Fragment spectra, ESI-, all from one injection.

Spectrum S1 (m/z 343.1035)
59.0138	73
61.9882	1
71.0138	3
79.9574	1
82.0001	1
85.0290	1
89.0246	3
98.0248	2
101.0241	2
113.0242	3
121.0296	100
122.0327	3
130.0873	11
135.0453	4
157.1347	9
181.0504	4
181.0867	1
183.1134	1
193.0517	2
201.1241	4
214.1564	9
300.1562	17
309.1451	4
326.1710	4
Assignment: C15H19O9-; most likely C15H20O9 as [M-H]-. No structure assigned. CE 27.5.
Peak assignments: 59.0138 C2H3O2- | 121.0296 C7H5O2-

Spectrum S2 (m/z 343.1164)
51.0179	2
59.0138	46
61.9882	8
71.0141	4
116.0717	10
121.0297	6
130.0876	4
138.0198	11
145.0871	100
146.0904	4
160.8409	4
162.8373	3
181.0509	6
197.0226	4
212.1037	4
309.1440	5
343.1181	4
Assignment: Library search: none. No formula scored well. Small ions: 145.0871 C7H13O3-, 116.0717 C5H10NO2-, 59.0138 C2H3O2-. CE 27.5.

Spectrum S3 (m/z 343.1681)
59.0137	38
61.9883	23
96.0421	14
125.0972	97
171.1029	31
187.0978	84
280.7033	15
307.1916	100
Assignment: Ion formula probably C18H28ClO4-. CE 27.5.
Peak assignments: 59.0137 C2H3O2- | 125.0972 C8H13O- | 171.1029 C9H15O3- | 187.0978 C9H15O4- | 307.1916 C18H27O4- (HCl lost)

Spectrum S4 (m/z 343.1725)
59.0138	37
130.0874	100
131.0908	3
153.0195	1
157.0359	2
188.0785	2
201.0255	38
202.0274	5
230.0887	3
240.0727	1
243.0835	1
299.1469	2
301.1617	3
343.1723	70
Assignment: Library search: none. No formula scored well. Small ions: 130.0874 C6H12NO2-, 59.0138 C2H3O2-. CE 27.5.

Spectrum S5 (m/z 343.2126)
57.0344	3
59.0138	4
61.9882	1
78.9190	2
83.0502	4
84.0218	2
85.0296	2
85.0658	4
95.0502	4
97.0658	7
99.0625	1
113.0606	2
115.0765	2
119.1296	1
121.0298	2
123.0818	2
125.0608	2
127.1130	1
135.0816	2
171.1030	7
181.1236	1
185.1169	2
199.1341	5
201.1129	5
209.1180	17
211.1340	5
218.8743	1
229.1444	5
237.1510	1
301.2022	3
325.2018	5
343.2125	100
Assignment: Tentatively the lipid FA 18:2;O4 (C18H32O6, [M-H]-). CE 27.5.
Peak assignments: 57.0344 C3H5O- | 59.0138 C2H3O2- | 83.0502 C5H7O- | 85.0296 C4H5O2- | 85.0658 C5H9O- | 95.0502 C6H7O- | 97.0658 C6H9O- | 113.0606 C6H9O2- | 115.0765 C6H11O2- | 121.0298 C7H5O2- | 123.0818 C8H11O- | 125.0608 C7H9O2- | 127.1130 C8H15O- | 135.0816 C9H11O- | 171.1030 C9H15O3- | 181.1236 C11H17O2- | 199.1341 C11H19O3- | 201.1129 C10H17O4- | 209.1180 C12H17O3- | 211.1340 C12H19O3- | 229.1444 C12H21O4- | 301.2022 C16H29O5- (C2H2O lost) | 325.2018 C18H29O5- (H2O lost) | 343.2125 precursor

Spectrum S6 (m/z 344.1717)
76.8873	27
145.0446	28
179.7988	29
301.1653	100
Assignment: [M+HCOO]- of C15H25NO5; a weak lead is Rinderine, CC(C)C(O)(C(=O)OCC1=CCN2CCC(O)C12)C(C)O or something close to it. CE 27.5.
Peak assignments: 301.1653 C15H25O6- (HNCO lost)
Chance of each structure for C15H25NO5 [M+HCOO]-: Rinderine, CC(C)C(O)(C(=O)OCC1=CCN2CCC(O)C12)C(C)O, p=41% | something else, p=59%

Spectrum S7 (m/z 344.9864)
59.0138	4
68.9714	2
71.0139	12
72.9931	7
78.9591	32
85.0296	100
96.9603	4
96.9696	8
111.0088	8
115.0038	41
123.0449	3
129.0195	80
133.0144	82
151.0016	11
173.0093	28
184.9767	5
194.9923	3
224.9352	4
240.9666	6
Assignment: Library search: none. Candidate ion formulas, none certain: C8H10O13P- 0.83. The first would be C8H11O13P as [M-H]-. Under C8H10O13P-: fragment formulas: 173.0093 C6H5O6-, 133.0144 C4H5O5-, 129.0195 C5H5O4-, 115.0038 C4H3O4-, 111.0088 C5H3O3-, 96.9696 H2O4P-, 85.0296 C4H5O2-, 78.9591 O3P-, 72.9931 C2HO3-, 71.0139 C3H3O2-, 59.0138 C2H3O2-. CE 27.5.

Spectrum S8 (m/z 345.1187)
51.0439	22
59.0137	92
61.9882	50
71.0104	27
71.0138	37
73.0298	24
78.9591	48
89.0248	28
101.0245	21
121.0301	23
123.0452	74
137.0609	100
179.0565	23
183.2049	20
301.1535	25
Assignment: Ion formula probably C15H21O9-. CE 27.5.
Peak assignments: 59.0137 C2H3O2- | 71.0138 C3H3O2- | 73.0298 C3H5O2- | 89.0248 C3H5O3- | 101.0245 C4H5O3- | 121.0301 C7H5O2- | 123.0452 C7H7O2- | 137.0609 C8H9O2- | 179.0565 C6H11O6-

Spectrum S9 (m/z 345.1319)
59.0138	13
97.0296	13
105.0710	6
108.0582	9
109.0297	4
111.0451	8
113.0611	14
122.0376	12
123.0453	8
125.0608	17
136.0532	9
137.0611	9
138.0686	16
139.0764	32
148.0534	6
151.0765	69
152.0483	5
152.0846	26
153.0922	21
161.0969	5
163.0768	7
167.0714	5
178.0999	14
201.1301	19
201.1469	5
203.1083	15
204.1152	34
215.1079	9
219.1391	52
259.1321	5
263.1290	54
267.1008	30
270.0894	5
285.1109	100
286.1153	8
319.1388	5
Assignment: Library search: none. Candidate ion formulas, none certain: C17H20F3O4- 0.42. Precursor loses C2H4O2 to 285.1109. Small ions: 161.0969 C11H13O-, 137.0611 C8H9O2-, 125.0608 C7H9O2-, 123.0453 C7H7O2-, 113.0611 C6H9O2-, 111.0451 C6H7O2-, 105.0710 C8H9-, 97.0296 C5H5O2-, 59.0138 C2H3O2-. CE 27.5.

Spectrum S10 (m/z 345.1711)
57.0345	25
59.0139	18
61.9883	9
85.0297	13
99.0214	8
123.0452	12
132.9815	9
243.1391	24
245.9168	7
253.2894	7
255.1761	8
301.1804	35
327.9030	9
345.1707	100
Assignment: Composition C20H25O5-; not identified further. CE 27.5.
Peak assignments: 57.0345 C3H5O- | 59.0139 C2H3O2- | 85.0297 C4H5O2- | 123.0452 C7H7O2- | 243.1391 C16H19O2- | 255.1761 C18H23O- (C2H2O4 lost) | 345.1707 precursor

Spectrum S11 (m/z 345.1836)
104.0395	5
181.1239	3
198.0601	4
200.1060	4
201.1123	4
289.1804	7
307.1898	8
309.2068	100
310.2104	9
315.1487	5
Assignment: Ion formula probably C18H30ClO4-. CE 27.5.
Peak assignments: 309.2068 C18H29O4- (HCl lost)

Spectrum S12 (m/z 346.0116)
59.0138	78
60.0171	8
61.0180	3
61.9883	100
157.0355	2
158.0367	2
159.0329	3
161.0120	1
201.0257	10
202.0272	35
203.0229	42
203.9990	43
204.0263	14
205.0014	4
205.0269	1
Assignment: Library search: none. No formula scored well. Small ions: 59.0138 C2H3O2-. CE 27.5.

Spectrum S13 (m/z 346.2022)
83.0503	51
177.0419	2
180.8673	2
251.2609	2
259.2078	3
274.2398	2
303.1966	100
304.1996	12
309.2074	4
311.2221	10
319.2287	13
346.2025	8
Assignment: Ion formula probably C20H28NO4-. CE 27.5.
Peak assignments: 83.0503 C5H7O- | 303.1966 C19H27O3- (HNCO lost) | 346.2025 precursor

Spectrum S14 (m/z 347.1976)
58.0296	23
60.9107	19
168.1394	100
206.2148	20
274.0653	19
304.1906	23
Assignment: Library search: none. Candidate ion formulas, none certain: C19H27N2O4- 0.29. Small ions: 168.1394 C10H18NO-, 58.0296 C2H4NO-. CE 27.5.

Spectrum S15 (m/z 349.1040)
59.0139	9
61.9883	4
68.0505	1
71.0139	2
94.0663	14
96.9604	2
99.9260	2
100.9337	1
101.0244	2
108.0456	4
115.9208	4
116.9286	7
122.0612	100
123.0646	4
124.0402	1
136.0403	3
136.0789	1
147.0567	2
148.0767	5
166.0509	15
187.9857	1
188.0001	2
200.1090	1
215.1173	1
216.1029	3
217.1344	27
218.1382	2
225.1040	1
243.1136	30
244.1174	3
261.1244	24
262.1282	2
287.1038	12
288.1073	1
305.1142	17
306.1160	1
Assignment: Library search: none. Candidate ion formulas, none certain: C16H17N2O7- 0.77. The first would be C16H18N2O7 as [M-H]-. Under C16H17N2O7-: peaks explained: 305.1142 C15H17N2O5-, 287.1038 C15H15N2O4-, 261.1244 C14H17N2O3-, 243.1136 C14H15N2O2-, 217.1344 C13H17N2O-, 166.0509 C8H8NO3-, 148.0767 C9H10NO-, 122.0612 C7H8NO-, 108.0456 C6H6NO-, 94.0663 C6H8N-, 59.0139 C2H3O2-. Precursor loses CO2 to 305.1142. CE 27.5.

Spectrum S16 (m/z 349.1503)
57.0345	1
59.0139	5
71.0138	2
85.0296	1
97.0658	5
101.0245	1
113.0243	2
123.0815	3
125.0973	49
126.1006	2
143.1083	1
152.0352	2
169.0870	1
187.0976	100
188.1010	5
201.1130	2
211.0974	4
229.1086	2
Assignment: [M-H]- of C15H26O9; a weak lead is AzAG, O=C(O)CCCCCCCC(=O)OC1OC(CO)C(O)C(O)C1O or something close to it. Class: Fatty Acyls. CE 27.5.
Peak assignments: 59.0139 C2H3O2- | 97.0658 C6H9O- | 125.0973 C8H13O- | 187.0976 C9H15O4-
Chance of each structure for C15H26O9 [M-H]-: AzAG, O=C(O)CCCCCCCC(=O)OC1OC(CO)C(O)C(O)C1O, p=64% | something else, p=36%

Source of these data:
Organism listed for the study: Sagittaria trifolia
MS platform: Q Exactive
Title: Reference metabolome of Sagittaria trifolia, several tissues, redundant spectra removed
